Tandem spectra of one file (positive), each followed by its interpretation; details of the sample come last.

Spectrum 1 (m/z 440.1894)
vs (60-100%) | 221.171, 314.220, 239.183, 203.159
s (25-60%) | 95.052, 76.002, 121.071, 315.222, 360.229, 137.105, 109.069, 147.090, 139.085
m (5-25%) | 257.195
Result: No confident match or formula. Retention time: 3.7 min.

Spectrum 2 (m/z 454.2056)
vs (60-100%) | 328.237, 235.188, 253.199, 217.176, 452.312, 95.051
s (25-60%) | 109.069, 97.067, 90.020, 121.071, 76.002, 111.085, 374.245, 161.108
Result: Unknown. Retention time: 3.8 min.

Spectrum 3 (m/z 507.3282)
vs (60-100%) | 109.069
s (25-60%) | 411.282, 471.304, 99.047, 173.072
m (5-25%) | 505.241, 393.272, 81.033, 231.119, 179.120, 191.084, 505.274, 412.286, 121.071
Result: Low-mass fragments fit 81.033 C5H5O+. Retention time: 3.5 min.

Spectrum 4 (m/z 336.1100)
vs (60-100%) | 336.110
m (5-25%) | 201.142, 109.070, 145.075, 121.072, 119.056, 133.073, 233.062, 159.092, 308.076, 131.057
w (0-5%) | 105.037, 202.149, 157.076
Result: Low-mass fragments fit 159.092 C10H11N2+, 157.076 C10H9N2+. Commonly read as 159.092 (tryptophan immonium), though other structures fit. Retention time: 4.5 min.

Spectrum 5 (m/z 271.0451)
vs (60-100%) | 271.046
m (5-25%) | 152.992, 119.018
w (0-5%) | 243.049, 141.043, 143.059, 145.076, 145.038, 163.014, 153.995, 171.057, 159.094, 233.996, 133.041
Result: Mass differences fit CO to 243.049. Retention time: 3.7 min.

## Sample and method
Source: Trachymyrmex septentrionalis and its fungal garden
Instrument: impact HD
Study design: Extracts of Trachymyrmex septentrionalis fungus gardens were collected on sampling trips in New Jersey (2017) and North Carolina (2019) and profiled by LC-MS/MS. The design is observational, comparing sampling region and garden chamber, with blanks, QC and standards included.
Extract: dichloromethane:methanol 2:1
Latitude and longitude as deposited: 34.70 N, 78.62 W
Material: fungus garden
Chamber: top
Study: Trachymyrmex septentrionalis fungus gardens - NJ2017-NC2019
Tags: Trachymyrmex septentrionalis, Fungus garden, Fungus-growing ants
